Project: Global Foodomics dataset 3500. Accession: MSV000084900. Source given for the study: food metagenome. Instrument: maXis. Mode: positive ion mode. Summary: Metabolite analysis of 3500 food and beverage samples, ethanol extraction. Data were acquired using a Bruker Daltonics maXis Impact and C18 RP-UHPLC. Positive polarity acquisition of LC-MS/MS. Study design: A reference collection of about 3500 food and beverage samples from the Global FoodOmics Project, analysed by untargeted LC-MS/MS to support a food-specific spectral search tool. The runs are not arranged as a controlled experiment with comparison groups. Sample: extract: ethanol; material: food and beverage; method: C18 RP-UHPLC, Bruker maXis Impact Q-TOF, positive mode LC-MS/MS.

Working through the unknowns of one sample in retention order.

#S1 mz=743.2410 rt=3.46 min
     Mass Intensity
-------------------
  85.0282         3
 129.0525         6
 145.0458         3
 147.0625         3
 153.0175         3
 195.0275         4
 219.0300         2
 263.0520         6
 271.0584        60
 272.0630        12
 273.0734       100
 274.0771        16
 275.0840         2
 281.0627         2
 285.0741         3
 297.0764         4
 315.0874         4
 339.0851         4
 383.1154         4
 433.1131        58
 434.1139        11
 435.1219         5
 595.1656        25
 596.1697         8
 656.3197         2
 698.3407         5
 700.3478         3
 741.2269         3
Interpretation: C33H43O19+; most likely C33H42O19 as [M+H]+. No structure assigned.
Candidates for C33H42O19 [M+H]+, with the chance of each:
CC1OC(OCC2OC(Oc3cc(O)c4c(c3)OC(c3ccc(OC5OC(CO)C(O)C(O)C5O)cc3)CC4=O)C(O)C(O)C2O)C(O)C(O)C1O (8%)
CC1OC(OC2C(Oc3cc(O)c4c(c3)OC(c3ccc(O)cc3)CC4=O)OC(COC3OC(CO)C(O)C(O)C3O)C(O)C2O)C(O)C(O)C1O (in silico) (8%)
CC1OC(OC2C(Oc3cc(O)c4c(c3)OC(c3ccc(O)cc3)CC4=O)OC(CO)C(O)C2O)C(O)C(O)C1OC1OC(CO)C(O)C(O)C1O (6%)
CC1OC(OC2C(Oc3cc(O)c4c(c3)OC(c3ccc(OC5OC(CO)C(O)C(O)C5O)cc3)CC4=O)OC(CO)C(O)C2O)C(O)C(O)C1O (4%)
something else (74%)

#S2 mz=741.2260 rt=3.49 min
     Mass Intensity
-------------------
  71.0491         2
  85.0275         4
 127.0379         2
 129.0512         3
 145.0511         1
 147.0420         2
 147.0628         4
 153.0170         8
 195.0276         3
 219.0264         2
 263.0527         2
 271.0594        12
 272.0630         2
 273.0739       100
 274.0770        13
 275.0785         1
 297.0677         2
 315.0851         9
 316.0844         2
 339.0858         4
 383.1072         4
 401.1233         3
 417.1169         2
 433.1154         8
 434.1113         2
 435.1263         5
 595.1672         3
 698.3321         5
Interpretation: Tentative composition C33H41O19+.

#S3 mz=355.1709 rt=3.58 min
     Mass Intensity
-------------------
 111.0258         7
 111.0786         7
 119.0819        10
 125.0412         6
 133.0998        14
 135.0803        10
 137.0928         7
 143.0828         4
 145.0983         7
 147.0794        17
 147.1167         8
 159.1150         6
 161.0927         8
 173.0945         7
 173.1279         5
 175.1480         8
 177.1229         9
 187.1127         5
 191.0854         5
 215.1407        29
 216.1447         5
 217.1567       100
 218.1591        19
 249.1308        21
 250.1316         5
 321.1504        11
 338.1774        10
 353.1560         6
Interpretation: C16H28NaO7+; most likely C16H28O7 as [M+Na]+. No structure assigned. A better scan would help confirm this.

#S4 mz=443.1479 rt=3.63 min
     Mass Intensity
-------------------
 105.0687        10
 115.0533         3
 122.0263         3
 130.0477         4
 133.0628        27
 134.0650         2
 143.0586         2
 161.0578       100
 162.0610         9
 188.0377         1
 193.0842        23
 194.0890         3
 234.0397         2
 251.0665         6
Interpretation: C19H27N2O8S+; most likely C19H26N2O8S as [M+H]+. No structure assigned.
Candidates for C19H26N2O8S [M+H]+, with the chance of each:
N-gamma-glutamyl-S-sinapyl-cysteine, COc1cc(C=CCSCC(NC(=O)CCC(N)C(=O)O)C(=O)O)cc(OC)c1O (27%)
something else (73%)

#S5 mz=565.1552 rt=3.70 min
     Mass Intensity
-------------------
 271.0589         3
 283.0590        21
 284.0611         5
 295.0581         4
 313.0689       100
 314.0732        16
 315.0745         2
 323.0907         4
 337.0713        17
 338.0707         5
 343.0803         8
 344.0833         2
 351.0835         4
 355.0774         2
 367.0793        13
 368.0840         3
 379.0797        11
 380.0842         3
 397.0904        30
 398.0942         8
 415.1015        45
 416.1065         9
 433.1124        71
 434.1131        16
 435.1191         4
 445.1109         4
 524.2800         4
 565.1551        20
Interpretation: Neutral losses: C5H8O4 to 433.1124. [M+H]+ of C26H28O14; a weak lead is O=c1cc(-c2ccc(O)cc2)oc2c(C3OC(CO)C(O)C(O)C3OC3OC(CO)C(O)C3O)c(O)cc(O)c12 or something close to it.
Candidates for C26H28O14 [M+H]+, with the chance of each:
Isovitexin 2''-O-arabinoside, O=c1cc(-c2ccc(O)cc2)oc2cc(O)c(C3OC(CO)C(O)C(O)C3OC3OCC(O)C(O)C3O)c(O)c12 (10%)
O=c1cc(-c2ccc(O)cc2)oc2c(C3OC(CO)C(O)C(O)C3OC3OCC(O)C(O)C3O)c(O)cc(O)c12 (6%)
O=c1cc(-c2ccc(O)cc2)oc2c(C3OC(CO)C(O)C(O)C3OC3OC(CO)C(O)C3O)c(O)cc(O)c12 (4%)
something else (80%)

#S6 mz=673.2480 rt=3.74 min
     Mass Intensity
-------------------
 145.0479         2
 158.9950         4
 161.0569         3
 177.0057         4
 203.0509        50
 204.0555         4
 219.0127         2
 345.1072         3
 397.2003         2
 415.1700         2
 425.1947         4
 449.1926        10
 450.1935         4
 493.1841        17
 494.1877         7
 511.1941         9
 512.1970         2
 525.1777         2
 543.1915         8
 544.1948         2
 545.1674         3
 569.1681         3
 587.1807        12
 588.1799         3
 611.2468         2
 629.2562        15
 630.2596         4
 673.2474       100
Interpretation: Neutral losses: CO2 to 629.2562, C6H10O5 to 511.1941, C6H12O6 to 493.1841. [M+Na]+ of C32H42O14; a weak lead is CC1(C)OC2CC(=O)OCC23C1CC(=O)C1(C)C3CCC(C)(C(OC2OC(CO)C(O)C(O)C2O)c2ccoc2)C12OC2C(=O)O or something close to it.
Candidates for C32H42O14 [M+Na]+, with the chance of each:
CC1(C)OC2CC(=O)OCC23C1CC(=O)C1(C)C3CCC(C)(C(OC2OC(CO)C(O)C(O)C2O)c2ccoc2)C12OC2C(=O)O (54%)
Ichangin 4-glucoside, CC(C)(O)C1CC(=O)C2(C)C(CCC3(C)C(c4ccoc4)OC(=O)C4OC432)C12COC(=O)CC2OC1OC(CO)C(O)C(O)C1O (5%)
something else (41%)

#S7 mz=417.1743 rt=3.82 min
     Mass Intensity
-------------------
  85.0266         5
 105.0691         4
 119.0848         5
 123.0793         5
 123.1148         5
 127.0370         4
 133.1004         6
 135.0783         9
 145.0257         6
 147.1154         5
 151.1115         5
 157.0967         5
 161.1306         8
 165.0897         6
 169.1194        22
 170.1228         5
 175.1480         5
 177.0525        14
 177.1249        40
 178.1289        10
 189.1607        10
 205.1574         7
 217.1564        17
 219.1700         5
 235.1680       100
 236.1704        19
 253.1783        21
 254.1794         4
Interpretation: Ion formula C19H29O10+; adduct and structure open. A better scan would help confirm this.

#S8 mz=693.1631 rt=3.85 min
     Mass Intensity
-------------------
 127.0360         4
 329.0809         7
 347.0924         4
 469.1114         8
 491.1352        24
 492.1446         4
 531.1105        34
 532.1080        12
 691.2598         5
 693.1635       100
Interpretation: Neutral losses: C6H10O5 to 531.1105. Tentative composition C29H34NaO18+. A better scan would help confirm this.
Candidates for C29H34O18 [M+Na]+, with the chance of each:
COc1cc(-c2oc3cc(O)c(OC)c(O)c3c(=O)c2OC2OC(COC3OC(CO)C(O)C(O)C3O)C(O)C(O)C2O)ccc1O (6%)
COc1cc(-c2oc3cc(O)cc(O)c3c(=O)c2OC2OC(COC3OC(CO)C(O)C(O)C3O)C(O)C(O)C2O)cc(OC)c1O (4%)
something else (90%)

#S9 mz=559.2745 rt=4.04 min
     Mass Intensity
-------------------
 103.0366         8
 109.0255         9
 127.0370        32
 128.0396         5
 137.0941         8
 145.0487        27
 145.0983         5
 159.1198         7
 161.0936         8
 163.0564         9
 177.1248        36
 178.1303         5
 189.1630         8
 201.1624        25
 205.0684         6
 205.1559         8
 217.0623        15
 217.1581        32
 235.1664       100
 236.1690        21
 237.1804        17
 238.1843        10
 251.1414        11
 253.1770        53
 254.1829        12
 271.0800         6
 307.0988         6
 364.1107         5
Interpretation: Neutral losses: C12H20O10 to 235.1664. C27H43O12+; most likely C27H42O12 as [M+H]+. No structure assigned.

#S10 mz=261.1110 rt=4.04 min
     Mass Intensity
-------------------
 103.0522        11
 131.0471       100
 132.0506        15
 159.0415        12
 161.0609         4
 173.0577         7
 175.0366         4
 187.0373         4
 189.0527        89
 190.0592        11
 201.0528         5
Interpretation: [M+H]+ of C15H16O4; a weak lead is Isomeranzin, COc1ccc2ccc(=O)oc2c1CC(=O)C(C)C or something close to it.
Candidates, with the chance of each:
Meranzin, COc1ccc2ccc(=O)oc2c1CC(O)C(C)(C)O as [M+H-H2O]+ (13%)
Isomeranzin, COc1ccc2ccc(=O)oc2c1CC(=O)C(C)C as [M+H]+ (9%)
Meranzin, COc1ccc2ccc(=O)oc2c1CC1OC1(C)C as [M+H]+ (8%)
something else (70%)

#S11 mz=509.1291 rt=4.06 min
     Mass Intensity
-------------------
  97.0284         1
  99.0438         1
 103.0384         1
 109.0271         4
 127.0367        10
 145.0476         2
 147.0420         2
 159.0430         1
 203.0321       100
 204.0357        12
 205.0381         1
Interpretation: [M+H]+ of C23H24O13; a weak lead is CC(O)(CC(=O)O)CC(=O)OCC1OC(Oc2c3ccoc3cc3oc(=O)ccc23)C(O)C(O)C1O or something close to it.
Candidates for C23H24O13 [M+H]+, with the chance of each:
CC(O)(CC(=O)O)CC(=O)OCC1OC(Oc2c3ccoc3cc3oc(=O)ccc23)C(O)C(O)C1O (70%)
something else (30%)

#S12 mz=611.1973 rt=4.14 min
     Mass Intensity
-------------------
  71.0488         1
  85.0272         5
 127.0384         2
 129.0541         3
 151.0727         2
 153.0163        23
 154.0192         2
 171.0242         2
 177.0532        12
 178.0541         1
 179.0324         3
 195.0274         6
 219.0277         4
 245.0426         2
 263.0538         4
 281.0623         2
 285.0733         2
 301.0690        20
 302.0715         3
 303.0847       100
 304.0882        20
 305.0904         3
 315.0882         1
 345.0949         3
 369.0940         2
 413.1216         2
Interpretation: [M+H]+ of C28H34O15; a weak lead is Hesperidin, COc1ccc(C2CC(=O)c3c(O)cc(OC4OC(COC5OC(C)C(O)C(O)C5O)C(O)C(O)C4O)cc3O2)cc1O or something close to it. Class: Flavonoids.
Candidates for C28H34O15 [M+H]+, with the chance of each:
Hesperidin, COc1ccc(C2CC(=O)c3c(O)cc(OC4OC(COC5OC(C)C(O)C(O)C5O)C(O)C(O)C4O)cc3O2)cc1O (52%)
Neohesperidin, COc1ccc(C2CC(=O)c3c(O)cc(OC4OC(CO)C(O)C(O)C4OC4OC(C)C(O)C(O)C4O)cc3O2)cc1O (15%)
something else (33%)

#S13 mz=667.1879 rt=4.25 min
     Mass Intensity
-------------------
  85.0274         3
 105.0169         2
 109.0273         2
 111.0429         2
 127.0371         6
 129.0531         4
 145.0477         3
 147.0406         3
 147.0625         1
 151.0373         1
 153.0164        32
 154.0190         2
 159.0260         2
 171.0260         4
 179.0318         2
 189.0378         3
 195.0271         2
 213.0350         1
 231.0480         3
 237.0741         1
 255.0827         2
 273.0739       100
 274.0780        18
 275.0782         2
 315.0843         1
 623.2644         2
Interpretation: Likely 6''-O-Malonylnaringin, CC1OC(OC2C(Oc3cc(O)c4c(c3)OC(c3ccc(O)cc3)CC4=O)OC(COC(=O)CC(=O)O)C(O)C2O)C(O)C(O)C1O or a close isomer (C30H34O17, [M+H]+). Class: Flavonoids.
Candidates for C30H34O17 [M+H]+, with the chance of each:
6''-O-Malonylnaringin, CC1OC(OC2C(Oc3cc(O)c4c(c3)OC(c3ccc(O)cc3)CC4=O)OC(COC(=O)CC(=O)O)C(O)C2O)C(O)C(O)C1O (72%)
something else (28%)

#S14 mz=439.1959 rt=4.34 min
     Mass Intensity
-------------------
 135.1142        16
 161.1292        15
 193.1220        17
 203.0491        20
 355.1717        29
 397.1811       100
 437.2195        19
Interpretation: Neutral losses: C2H2O to 397.1811. Tentative composition C22H31O9+. A better scan would help confirm this.

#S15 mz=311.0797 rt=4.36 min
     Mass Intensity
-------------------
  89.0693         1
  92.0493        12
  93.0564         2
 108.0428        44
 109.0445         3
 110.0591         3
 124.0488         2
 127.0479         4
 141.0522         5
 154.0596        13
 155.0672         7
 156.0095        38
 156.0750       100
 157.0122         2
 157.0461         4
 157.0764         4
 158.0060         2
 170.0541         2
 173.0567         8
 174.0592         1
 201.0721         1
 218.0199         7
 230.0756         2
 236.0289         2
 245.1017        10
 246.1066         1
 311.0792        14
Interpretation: [M+H]+ of C12H14N4O4S, probably Sulfadimethoxine, COc1cc(NS(=O)(=O)c2ccc(N)cc2)nc(OC)n1.
Candidates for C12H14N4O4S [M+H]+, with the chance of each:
Sulfadimethoxine, COc1cc(NS(=O)(=O)c2ccc(N)cc2)nc(OC)n1 (79%)
sulphamoprine, COc1cc(OC)nc(NS(=O)(=O)c2ccc(N)cc2)n1 (9%)
Sulfadoxine, COc1ncnc(NS(=O)(=O)c2ccc(N)cc2)c1OC (5%)
something else (7%)

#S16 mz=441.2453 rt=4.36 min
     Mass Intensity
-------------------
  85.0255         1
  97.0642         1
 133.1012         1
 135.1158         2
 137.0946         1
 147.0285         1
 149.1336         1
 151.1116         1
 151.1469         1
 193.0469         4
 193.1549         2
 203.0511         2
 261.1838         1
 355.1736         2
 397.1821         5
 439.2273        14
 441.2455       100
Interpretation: Ion formula C21H38NaO8+; adduct and structure open. A better scan would help confirm this.

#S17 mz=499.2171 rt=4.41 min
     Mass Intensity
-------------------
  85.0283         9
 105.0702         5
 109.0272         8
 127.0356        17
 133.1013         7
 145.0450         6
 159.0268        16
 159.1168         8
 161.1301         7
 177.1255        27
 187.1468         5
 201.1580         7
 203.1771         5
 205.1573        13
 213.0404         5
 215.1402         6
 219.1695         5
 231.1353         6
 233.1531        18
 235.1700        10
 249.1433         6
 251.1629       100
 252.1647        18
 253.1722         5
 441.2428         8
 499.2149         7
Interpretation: C22H36NaO11+; most likely C22H36O11 as [M+Na]+. No structure assigned. A better scan would help confirm this.
Candidates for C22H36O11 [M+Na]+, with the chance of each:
CC(O)(CC(=O)O)CC(=O)OCC1OC(OC2CC3C(O)CC2(C)C3(C)C)C(O)C(O)C1O (15%)
something else (85%)

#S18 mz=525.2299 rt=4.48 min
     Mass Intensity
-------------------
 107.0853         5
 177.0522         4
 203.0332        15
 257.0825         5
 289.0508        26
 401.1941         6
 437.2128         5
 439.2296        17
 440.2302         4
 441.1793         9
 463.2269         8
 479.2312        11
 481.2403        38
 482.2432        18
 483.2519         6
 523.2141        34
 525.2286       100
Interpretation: Neutral losses: CO2 to 481.2403, C3H2O3 to 439.2296. Tentative composition C24H38NaO11+.

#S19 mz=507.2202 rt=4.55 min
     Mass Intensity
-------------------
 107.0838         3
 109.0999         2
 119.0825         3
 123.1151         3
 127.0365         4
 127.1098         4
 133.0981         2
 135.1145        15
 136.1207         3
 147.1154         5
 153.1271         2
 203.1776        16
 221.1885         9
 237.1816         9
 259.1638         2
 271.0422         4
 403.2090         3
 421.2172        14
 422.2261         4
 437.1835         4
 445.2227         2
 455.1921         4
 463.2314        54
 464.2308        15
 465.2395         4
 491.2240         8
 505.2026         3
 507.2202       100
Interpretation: Neutral losses: CO2 to 463.2314, C3H2O3 to 421.2172. C24H36NaO10+; most likely C24H36O10 as [M+Na]+. No structure assigned.
